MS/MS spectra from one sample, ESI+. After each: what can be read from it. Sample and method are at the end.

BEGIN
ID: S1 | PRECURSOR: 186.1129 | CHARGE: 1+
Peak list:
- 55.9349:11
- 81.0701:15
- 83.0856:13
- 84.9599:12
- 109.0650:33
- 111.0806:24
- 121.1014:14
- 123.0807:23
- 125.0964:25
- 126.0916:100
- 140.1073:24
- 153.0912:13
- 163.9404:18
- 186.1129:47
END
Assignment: Best ion formula, uncertain: C9H16NO3+. This scan alone may not settle the call. Estimated probability 0.89. Retention time: 156 s.
Annotated peaks: 186.1129 C9H16NO3+ precursor; 140.1073 C8H14NO+ (CH2O2 lost); 126.0916 C7H12NO+ (C2H4O2 lost); 125.0964 C8H13O+ (CH3NO2 lost); 123.0807 C8H11O+ (CH5NO2 lost); 111.0806 C7H11O+ (C2H5NO2 lost); 109.0650 C7H9O+ (C2H7NO2 lost); 83.0856 C6H11+; 81.0701 C6H9+

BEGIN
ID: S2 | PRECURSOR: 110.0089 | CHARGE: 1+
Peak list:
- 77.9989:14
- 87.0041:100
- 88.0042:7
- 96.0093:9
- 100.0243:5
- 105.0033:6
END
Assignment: Likely magnesium adduct ion: MgC3H4NO2+. Estimated probability 0.94. Retention time: 149 s.

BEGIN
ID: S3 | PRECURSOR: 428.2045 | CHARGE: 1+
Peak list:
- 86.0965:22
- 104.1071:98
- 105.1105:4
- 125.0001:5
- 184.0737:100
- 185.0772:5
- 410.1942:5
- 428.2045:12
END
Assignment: Probably LPC 9:1;O2, C17H34NO9P, as [M+H]+. Estimated probability 0.77. Retention time: 155 s.
Annotated peaks: 428.2045 C17H35NO9P+ precursor; 410.1942 C17H33NO8P+ (H2O lost); 184.0737 C5H15NO4P+; 125.0001 C2H6O4P+; 104.1071 C5H14NO+; 86.0965 C5H12N+

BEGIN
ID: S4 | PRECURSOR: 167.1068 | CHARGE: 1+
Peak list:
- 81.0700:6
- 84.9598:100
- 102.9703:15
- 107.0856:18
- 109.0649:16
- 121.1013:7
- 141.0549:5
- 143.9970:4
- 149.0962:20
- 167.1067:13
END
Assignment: Likely formula C10H14O2 ([M+H]+, ion C10H15O2+). Some main peaks are unassigned, so the spectrum may be mixed. Retention time: 158 s.

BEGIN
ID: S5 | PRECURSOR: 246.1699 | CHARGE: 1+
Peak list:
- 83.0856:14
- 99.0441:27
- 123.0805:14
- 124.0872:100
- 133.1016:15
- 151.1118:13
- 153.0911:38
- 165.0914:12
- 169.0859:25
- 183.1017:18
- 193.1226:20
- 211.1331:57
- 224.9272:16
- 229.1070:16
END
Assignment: Likely formula C12H20O4 ([M+NH4]+, ion C12H24NO4+). Estimated probability 0.96. Retention time: 152 s.
Structure candidates for C12H20O4 [M+NH4]+, most likely first: CC(=O)CCC(=O)CCCCCCC(=O)O (in silico) (6%); 3-(5,6-dihydroxyheptyl)-4-methyl-2H-furan-5-one, CC1=C(CCCCC(O)C(C)O)COC1=O (4%); none of these (90%)
Annotated peaks: 211.1331 C12H19O3+ (H2O + NH3 lost); 193.1226 C12H17O2+ (2 H2O + NH3 lost); 183.1017 C10H15O3+ (C2H9NO lost); 169.0859 C9H13O3+ (C3H11NO lost); 165.0914 C10H13O2+ (C2H11NO2 lost); 153.0911 C9H13O2+ (C3H11NO2 lost); 151.1118 C10H15O+ (C2H9NO3 lost); 133.1016 C10H13+; 123.0805 C8H11O+; 99.0441 C5H7O2+; 83.0856 C6H11+

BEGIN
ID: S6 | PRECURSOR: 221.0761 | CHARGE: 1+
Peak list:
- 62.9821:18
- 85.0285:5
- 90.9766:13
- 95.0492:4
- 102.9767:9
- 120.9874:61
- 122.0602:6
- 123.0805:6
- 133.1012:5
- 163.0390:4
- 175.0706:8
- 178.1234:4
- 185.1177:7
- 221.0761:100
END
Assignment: Neutral losses: CH2O2 to 175.0706. Low-mass fragments fit 133.1012 C10H13+, 122.0602 C7H8NO+, 95.0492 C6H7O+, 85.0285 C4H5O2+. Retention time: 158 s.

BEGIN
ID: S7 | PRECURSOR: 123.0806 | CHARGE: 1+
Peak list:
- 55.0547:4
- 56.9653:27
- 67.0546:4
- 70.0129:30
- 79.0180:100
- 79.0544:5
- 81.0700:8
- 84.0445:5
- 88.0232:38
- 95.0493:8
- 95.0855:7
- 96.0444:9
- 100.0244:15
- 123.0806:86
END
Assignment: Likely formula C8H10O ([M+H]+, ion C8H11O+). Retention time: 163 s.

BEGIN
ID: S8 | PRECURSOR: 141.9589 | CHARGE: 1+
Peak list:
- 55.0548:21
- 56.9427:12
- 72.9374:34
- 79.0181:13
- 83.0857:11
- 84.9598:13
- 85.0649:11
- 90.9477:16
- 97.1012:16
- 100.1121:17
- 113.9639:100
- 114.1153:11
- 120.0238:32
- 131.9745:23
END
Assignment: Likely inorganic or metal-containing ion. Estimated probability 0.80. Retention time: 160 s.

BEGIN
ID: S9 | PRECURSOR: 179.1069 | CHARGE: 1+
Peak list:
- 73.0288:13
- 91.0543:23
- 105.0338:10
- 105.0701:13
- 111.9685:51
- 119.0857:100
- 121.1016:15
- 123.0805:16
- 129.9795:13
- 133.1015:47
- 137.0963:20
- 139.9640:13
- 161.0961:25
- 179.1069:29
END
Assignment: Likely formula C11H14O2 ([M+H]+, ion C11H15O2+). Estimated probability 0.81. Retention time: 159 s.
Annotated peaks: 179.1069 C11H15O2+ precursor; 161.0961 C11H13O+ (H2O lost); 137.0963 C9H13O+ (C2H2O lost); 133.1015 C10H13+ (CH2O2 lost); 123.0805 C8H11O+ (C3H4O lost); 121.1016 C9H13+ (C2H2O2 lost); 119.0857 C9H11+ (C2H4O2 lost); 105.0701 C8H9+ (C3H6O2 lost); 105.0338 C7H5O+ (C4H10O lost); 91.0543 C7H7+ (C4H8O2 lost); 73.0288 C3H5O2+

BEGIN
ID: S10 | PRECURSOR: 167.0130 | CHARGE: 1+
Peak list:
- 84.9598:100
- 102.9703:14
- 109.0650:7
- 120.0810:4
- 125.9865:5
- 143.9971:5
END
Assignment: Likely inorganic or metal-containing ion. Estimated probability 0.80. Retention time: 155 s.

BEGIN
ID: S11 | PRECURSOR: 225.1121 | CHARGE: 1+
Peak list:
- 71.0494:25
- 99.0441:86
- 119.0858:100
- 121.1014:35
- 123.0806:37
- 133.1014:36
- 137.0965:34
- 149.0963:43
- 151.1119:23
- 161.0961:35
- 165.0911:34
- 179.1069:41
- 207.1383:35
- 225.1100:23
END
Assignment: Likely formula C12H16O4 ([M+H]+, ion C12H17O4+). Estimated probability 0.88. Retention time: 159 s.
Annotated peaks: 225.1100 C12H17O4+ precursor; 179.1069 C11H15O2+ (CH2O2 lost); 165.0911 C10H13O2+ (C2H4O2 lost); 161.0961 C11H13O+ (CH2O2 + H2O lost); 151.1119 C10H15O+ (C2H2O3 lost); 149.0963 C10H13O+ (C2H4O3 lost); 137.0965 C9H13O+ (C3H4O3 lost); 133.1014 C10H13+ (C2H4O4 lost); 123.0806 C8H11O+; 121.1014 C9H13+; 119.0858 C9H11+; 99.0441 C5H7O2+; 71.0494 C4H7O+

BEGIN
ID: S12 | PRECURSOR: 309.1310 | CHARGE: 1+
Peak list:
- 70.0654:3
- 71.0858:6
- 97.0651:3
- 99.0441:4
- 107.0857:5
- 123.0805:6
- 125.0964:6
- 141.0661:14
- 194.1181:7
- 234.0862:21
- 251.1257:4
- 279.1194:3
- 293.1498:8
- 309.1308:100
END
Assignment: Low-mass fragments fit 141.0661 C6H9N2O2+, 125.0964 C8H13O+, 123.0805 C8H11O+, 107.0857 C8H11+, 99.0441 C5H7O2+, 97.0651 C6H9O+, 71.0858 C5H11+, 70.0654 C4H8N+. Often a marker: 70.0654 (proline immonium); isomers are possible. Retention time: 156 s.

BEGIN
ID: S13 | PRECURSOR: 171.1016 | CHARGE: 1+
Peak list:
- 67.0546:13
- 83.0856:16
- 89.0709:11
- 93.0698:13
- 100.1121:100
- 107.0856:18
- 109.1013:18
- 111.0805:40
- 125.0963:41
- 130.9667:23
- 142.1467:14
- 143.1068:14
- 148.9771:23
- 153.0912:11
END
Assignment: Likely formula C9H14O3 ([M+H]+, ion C9H15O3+). Estimated probability 0.93. Retention time: 161 s.
Annotated peaks: 153.0912 C9H13O2+ (H2O lost); 143.1068 C8H15O2+ (CO lost); 125.0963 C8H13O+ (CH2O2 lost); 111.0805 C7H11O+ (C2H4O2 lost); 109.1013 C8H13+ (CH2O3 lost); 107.0856 C8H11+ (CH2O2 + H2O lost); 93.0698 C7H9+ (C2H6O3 lost); 83.0856 C6H11+ (C3H4O3 lost); 67.0546 C5H7+

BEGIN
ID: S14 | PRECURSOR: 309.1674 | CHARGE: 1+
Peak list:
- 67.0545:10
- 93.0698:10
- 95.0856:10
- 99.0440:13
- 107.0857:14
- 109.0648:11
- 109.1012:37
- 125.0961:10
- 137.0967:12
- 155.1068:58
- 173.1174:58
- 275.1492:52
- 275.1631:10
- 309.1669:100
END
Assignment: Best ion formula, uncertain: C15H26NaO5+. Estimated probability 0.63. Retention time: 163 s.
Annotated peaks: 309.1669 C15H26NaO5+ precursor; 173.1174 C9H17O3+; 155.1068 C9H15O2+; 137.0967 C9H13O+; 125.0961 C8H13O+; 109.1012 C8H13+; 109.0648 C7H9O+; 107.0857 C8H11+; 99.0440 C5H7O2+; 95.0856 C7H11+; 93.0698 C7H9+; 67.0545 C5H7+

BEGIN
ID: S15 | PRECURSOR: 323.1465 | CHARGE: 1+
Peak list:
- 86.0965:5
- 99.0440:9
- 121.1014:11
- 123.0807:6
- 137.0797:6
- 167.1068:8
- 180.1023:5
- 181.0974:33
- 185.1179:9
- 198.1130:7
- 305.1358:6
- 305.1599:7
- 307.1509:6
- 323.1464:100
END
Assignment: Best ion formula, uncertain: C13H19N6O4+. This scan alone may not settle the call. Estimated probability 0.72. Retention time: 153 s.
Structure candidates for C13H18N6O4 [M+H]+, most likely first: CCN(CC)CCNc1n[n+]([O-])c2cc([N+](=O)[O-])ccc2[n+]1[O-] (27%); none of these (73%)
Annotated peaks: 323.1464 C13H19N6O4+ precursor; 305.1358 C13H17N6O3+ (H2O lost); 198.1130 C10H16NO3+; 181.0974 C9H13N2O2+; 180.1023 C10H14NO2+; 123.0807 C8H11O+; 121.1014 C9H13+; 99.0440 C5H7O2+; 86.0965 C5H12N+

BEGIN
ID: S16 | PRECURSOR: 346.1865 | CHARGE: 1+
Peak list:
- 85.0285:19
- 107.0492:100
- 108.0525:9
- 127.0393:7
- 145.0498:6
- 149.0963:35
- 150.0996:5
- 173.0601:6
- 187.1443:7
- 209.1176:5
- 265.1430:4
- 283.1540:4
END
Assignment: Tentatively Rhododendrin, CC(CCc1ccc(O)cc1)OC1OC(CO)C(O)C(O)C1O or a related isomer (C16H24O7, [M+NH4]+). Likely class: Fatty Acyls. Estimated probability 0.67. Retention time: 151 s.
Structure candidates for C16H24O7 [M+NH4]+, most likely first: Rhododendrin, CC(CCc1ccc(O)cc1)OC1OC(CO)C(O)C(O)C1O (67%); CC(O)CCc1ccc(OC2OC(CO)C(O)C(O)C2O)cc1 (6%); none of these (27%)
Annotated peaks: 283.1540 C15H23O5+ (CH5NO2 lost); 265.1430 C15H21O4+ (CH7NO3 lost); 209.1176 C12H17O3+; 173.0601 C11H9O2+; 149.0963 C10H13O+; 145.0498 C6H9O4+; 127.0393 C6H7O3+; 107.0492 C7H7O+; 85.0285 C4H5O2+

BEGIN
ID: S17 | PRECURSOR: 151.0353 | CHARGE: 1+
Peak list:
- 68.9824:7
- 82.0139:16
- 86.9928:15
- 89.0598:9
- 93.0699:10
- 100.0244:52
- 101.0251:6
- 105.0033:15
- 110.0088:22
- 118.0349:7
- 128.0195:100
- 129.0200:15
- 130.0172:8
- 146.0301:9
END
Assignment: Likely magnesium adduct ion: MgC5H7N2O2+. Estimated probability 0.79. Retention time: 154 s.

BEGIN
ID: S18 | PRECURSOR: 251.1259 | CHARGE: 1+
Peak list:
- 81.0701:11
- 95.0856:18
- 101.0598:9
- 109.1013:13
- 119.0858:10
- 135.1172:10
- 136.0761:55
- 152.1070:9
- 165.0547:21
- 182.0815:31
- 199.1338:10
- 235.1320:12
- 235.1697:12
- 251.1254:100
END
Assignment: Best ion formula, uncertain: C12H20NaO4+. This scan alone may not settle the call. Estimated probability 0.74. Retention time: 152 s.
Annotated peaks: 251.1254 C12H20NaO4+ precursor; 199.1338 C11H19O3+ (CHNaO lost); 135.1172 C10H15+; 119.0858 C9H11+; 109.1013 C8H13+; 101.0598 C5H9O2+; 95.0856 C7H11+; 81.0701 C6H9+

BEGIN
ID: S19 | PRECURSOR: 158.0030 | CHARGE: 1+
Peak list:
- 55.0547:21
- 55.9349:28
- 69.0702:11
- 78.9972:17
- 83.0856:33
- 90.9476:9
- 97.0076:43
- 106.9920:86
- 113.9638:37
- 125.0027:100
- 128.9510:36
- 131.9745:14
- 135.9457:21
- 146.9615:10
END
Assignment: Unassigned. Retention time: 158 s.

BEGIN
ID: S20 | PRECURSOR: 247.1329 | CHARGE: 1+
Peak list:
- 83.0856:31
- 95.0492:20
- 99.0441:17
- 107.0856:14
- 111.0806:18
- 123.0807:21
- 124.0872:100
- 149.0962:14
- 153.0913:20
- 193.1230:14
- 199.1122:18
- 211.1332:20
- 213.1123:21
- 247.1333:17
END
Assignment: Ion formula C15H19O3+; adduct and structure open. Estimated probability 0.99. Retention time: 149 s.
Annotated peaks: 247.1333 C15H19O3+ precursor; 199.1122 C14H15O+ (CH4O2 lost); 193.1230 C12H17O2+ (C3H2O lost); 153.0913 C9H13O2+ (C6H6O lost); 149.0962 C10H13O+ (C5H6O2 lost); 123.0807 C8H11O+; 111.0806 C7H11O+; 107.0856 C8H11+; 99.0441 C5H7O2+; 95.0492 C6H7O+; 83.0856 C6H11+

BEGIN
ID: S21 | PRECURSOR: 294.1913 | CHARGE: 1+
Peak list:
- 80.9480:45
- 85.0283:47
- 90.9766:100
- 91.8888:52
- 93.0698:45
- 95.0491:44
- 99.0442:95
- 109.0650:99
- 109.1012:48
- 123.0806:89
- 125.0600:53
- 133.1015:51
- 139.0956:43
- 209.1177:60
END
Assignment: Best ion formula, uncertain: C13H28NO6+. This scan alone may not settle the call. Estimated probability 0.76. Retention time: 157 s.
Annotated peaks: 209.1177 C12H17O3+ (CH11NO3 lost); 133.1015 C10H13+; 125.0600 C7H9O2+; 123.0806 C8H11O+; 109.1012 C8H13+; 109.0650 C7H9O+; 99.0442 C5H7O2+; 95.0491 C6H7O+; 93.0698 C7H9+; 85.0283 C4H5O2+

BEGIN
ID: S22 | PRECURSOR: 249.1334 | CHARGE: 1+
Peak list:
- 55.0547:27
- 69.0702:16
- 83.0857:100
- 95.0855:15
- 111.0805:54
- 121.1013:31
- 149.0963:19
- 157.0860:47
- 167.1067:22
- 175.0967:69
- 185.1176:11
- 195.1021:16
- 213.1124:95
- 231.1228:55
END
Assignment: A weak lead: MG 8:1;O2, C11H20O6, [M+H]+. Estimated probability 0.56. Retention time: 156 s.
Annotated peaks: 231.1228 C11H19O5+ (H2O lost); 213.1124 C11H17O4+ (2 H2O lost); 195.1021 C11H15O3+ (3 H2O lost); 185.1176 C10H17O3+ (CH2O2 + H2O lost); 175.0967 C8H15O4+ (C3H6O2 lost); 167.1067 C10H15O2+ (CH6O4 lost); 157.0860 C8H13O3+ (C3H8O3 lost); 149.0963 C10H13O+; 121.1013 C9H13+; 111.0805 C7H11O+; 95.0855 C7H11+; 83.0857 C6H11+; 69.0702 C5H9+; 55.0547 C4H7+

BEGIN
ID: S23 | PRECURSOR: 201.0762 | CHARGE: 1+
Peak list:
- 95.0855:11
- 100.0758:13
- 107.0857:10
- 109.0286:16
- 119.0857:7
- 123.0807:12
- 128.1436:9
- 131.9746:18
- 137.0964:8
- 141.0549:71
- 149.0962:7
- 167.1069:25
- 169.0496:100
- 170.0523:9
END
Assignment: Best ion formula, uncertain: C9H13O5+. Estimated probability 0.59. Retention time: 159 s.
Annotated peaks: 169.0496 C8H9O4+ (CH4O lost); 141.0549 C7H9O3+ (C2H4O2 lost); 123.0807 C8H11O+ (CH2O4 lost); 109.0286 C6H5O2+ (C3H8O3 lost); 95.0855 C7H11+

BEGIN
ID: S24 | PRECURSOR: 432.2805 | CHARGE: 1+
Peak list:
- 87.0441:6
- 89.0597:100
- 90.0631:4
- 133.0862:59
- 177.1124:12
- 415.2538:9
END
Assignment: Likely Nonaethylene glycol, OCCOCCOCCOCCOCCOCCOCCOCCOCCO (C18H38O10, [M+NH4]+). Likely class: Organooxygen compounds. Estimated probability 0.88. Retention time: 150 s.
Structure candidates for C18H38O10 [M+NH4]+, most likely first: Nonaethylene glycol, OCCOCCOCCOCCOCCOCCOCCOCCOCCO (88%); none of these (12%)
Annotated peaks: 415.2538 C18H39O10+ (NH3 lost); 177.1124 C8H17O4+; 133.0862 C6H13O3+; 89.0597 C4H9O2+; 87.0441 C4H7O2+

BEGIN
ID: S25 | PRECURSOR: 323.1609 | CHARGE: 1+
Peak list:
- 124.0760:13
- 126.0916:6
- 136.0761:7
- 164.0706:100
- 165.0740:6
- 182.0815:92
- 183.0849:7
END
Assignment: Best ion formula, uncertain: C16H23N2O5+. Estimated probability 0.51. Retention time: 162 s.
Annotated peaks: 182.0815 C9H12NO3+; 164.0706 C9H10NO2+; 136.0761 C8H10NO+; 126.0916 C7H12NO+; 124.0760 C7H10NO+

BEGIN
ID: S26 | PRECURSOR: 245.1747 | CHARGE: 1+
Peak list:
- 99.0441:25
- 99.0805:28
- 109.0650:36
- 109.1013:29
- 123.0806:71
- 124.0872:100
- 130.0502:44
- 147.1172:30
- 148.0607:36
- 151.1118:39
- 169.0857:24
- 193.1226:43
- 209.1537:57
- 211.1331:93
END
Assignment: Likely formula C13H24O4 ([M+H]+, ion C13H25O4+). Estimated probability 0.91. Retention time: 163 s.
Annotated peaks: 211.1331 C12H19O3+ (CH6O lost); 209.1537 C13H21O2+ (2 H2O lost); 193.1226 C12H17O2+ (CH8O2 lost); 151.1118 C10H15O+ (C3H10O3 lost); 147.1172 C11H15+ (C2H10O4 lost); 123.0806 C8H11O+; 109.1013 C8H13+; 109.0650 C7H9O+; 99.0805 C6H11O+; 99.0441 C5H7O2+

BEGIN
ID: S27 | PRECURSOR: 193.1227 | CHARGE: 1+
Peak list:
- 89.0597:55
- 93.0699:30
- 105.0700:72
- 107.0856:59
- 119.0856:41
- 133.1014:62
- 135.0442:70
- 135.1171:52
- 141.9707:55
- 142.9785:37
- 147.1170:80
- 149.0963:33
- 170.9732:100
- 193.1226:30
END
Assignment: Neutral losses: CH2O2 to 147.1170, C2H4O2 to 133.1014. Low-mass fragments fit 149.0963 C10H13O+, 147.1170 C11H15+, 135.1171 C10H15+, 133.1014 C10H13+, 119.0856 C9H11+, 107.0856 C8H11+, 105.0700 C8H9+, 93.0699 C7H9+, 89.0597 C4H9O2+. Often a marker: 89.0597 (polyethylene glycol unit); isomers are possible. Retention time: 154 s.

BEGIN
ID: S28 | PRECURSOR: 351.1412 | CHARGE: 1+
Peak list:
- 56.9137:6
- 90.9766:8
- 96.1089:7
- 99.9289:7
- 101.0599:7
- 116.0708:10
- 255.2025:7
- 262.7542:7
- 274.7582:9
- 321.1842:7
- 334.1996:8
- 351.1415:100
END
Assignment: Ion formula C16H24NaO7+; adduct and structure open. Another ion of the same compound would help confirm this. Retention time: 152 s.

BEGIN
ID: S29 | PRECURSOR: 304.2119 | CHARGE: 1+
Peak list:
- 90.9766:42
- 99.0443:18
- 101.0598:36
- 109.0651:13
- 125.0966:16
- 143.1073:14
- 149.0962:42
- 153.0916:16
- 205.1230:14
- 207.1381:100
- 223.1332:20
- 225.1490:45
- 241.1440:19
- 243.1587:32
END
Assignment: Likely formula C15H26O5 ([M+NH4]+, ion C15H30NO5+). Estimated probability 0.79. Retention time: 147 s.
Annotated peaks: 243.1587 C13H23O4+ (C2H7NO lost); 241.1440 C13H21O4+ (C2H9NO lost); 225.1490 C13H21O3+ (C2H9NO2 lost); 223.1332 C13H19O3+ (C2H11NO2 lost); 207.1381 C13H19O2+ (C2H11NO3 lost); 205.1230 C13H17O2+ (C2H13NO3 lost); 153.0916 C9H13O2+; 149.0962 C10H13O+; 143.1073 C8H15O2+; 125.0966 C8H13O+; 109.0651 C7H9O+; 101.0598 C5H9O2+; 99.0443 C5H7O2+
